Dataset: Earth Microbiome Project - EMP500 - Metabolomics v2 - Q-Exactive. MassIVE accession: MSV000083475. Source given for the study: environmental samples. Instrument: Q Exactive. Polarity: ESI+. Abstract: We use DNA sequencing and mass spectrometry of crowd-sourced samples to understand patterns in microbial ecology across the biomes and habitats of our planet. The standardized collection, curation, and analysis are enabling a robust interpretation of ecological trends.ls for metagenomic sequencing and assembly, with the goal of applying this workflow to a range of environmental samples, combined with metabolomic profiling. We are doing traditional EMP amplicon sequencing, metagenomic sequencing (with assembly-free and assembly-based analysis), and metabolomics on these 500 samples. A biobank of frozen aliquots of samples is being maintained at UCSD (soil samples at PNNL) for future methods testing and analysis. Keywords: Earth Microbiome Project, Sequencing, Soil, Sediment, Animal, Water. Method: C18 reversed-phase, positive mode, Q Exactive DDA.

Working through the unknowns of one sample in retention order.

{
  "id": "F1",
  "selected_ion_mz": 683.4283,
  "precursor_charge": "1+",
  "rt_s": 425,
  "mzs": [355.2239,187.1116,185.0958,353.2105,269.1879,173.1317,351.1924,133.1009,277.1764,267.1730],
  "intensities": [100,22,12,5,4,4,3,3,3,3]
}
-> No confident formula. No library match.

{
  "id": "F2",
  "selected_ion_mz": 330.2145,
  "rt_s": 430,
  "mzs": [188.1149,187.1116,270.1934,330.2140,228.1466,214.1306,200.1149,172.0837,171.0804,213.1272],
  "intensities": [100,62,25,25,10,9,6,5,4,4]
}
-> The ion is C21H29O3+. What was isolated is the M+1 isotope of that ion.

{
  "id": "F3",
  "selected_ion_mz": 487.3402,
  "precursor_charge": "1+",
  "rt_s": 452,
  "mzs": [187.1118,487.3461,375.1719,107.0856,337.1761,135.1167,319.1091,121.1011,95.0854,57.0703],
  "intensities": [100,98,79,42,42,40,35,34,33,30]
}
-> Fragments with one fitting formula: 135.1167 C10H15+, 107.0856 C8H11+, 95.0854 C7H11+, 57.0703 C4H9+. No confident formula. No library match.

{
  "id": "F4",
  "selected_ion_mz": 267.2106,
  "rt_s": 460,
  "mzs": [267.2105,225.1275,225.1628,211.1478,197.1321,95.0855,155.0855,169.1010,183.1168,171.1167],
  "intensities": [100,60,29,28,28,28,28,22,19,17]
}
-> The ion is C20H27+.
Peak formulas, by exact mass: 267.2105: precursor | 225.1628: C17H21+ | 211.1478: C16H19+ | 197.1321: C15H17+ | 183.1168: C14H15+ | 171.1167: C13H15+ | 169.1010: C13H13+ | 155.0855: C12H11+ | 95.0855: C7H11+

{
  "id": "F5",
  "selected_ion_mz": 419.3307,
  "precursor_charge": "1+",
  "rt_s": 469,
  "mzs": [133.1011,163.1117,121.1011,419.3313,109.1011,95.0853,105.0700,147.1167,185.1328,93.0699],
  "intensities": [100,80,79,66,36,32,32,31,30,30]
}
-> Tentative composition C30H43O+.
Peak formulas, by exact mass: 419.3313: precursor | 185.1328: C14H17+ | 163.1117: C11H15O+ | 109.1011: C8H13+ | 105.0700: C8H9+ | 95.0853: C7H11+ | 93.0699: C7H9+

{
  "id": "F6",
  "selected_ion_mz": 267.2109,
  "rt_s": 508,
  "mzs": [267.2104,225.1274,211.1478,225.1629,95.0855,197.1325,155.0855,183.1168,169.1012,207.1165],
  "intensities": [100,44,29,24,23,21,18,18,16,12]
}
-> The ion is C20H27+.
Peak formulas, by exact mass: 267.2104: precursor | 225.1629: C17H21+ | 211.1478: C16H19+ | 197.1325: C15H17+ | 183.1168: C14H15+ | 169.1012: C13H13+ | 155.0855: C12H11+ | 95.0855: C7H11+

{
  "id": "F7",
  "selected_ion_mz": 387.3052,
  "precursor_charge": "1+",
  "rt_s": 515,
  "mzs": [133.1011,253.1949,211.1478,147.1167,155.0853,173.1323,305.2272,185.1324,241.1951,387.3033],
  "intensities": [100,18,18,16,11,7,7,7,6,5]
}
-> Tentative composition C29H39+.
Peak formulas, by exact mass: 387.3033: precursor | 305.2272: C23H29+ | 253.1949: C19H25+ | 241.1951: C18H25+ | 211.1478: C16H19+ | 185.1324: C14H17+ | 173.1323: C13H17+ | 155.0853: C12H11+

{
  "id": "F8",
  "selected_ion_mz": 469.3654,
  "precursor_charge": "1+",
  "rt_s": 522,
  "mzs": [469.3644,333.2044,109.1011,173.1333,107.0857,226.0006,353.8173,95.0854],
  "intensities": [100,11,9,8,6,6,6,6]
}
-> Tentative composition C29H50NaO3+.
Ranked candidates for C29H50O3 [M+Na]+: Tocopherylquinone, CC1=C(C)C(=O)C(CCC(C)(O)CCCC(C)CCCC(C)CCCC(C)C)=C(C)C1=O (49%) | other (51%)
Peak formulas, by exact mass: 469.3644: precursor | 173.1333: C13H17+ | 109.1011: C8H13+ | 107.0857: C8H11+ | 95.0854: C7H11+

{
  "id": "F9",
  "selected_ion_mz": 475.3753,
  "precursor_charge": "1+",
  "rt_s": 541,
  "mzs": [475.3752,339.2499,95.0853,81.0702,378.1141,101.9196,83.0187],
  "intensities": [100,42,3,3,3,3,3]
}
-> Fragments with one fitting formula: 95.0853 C7H11+, 81.0702 C6H9+. No confident formula. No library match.
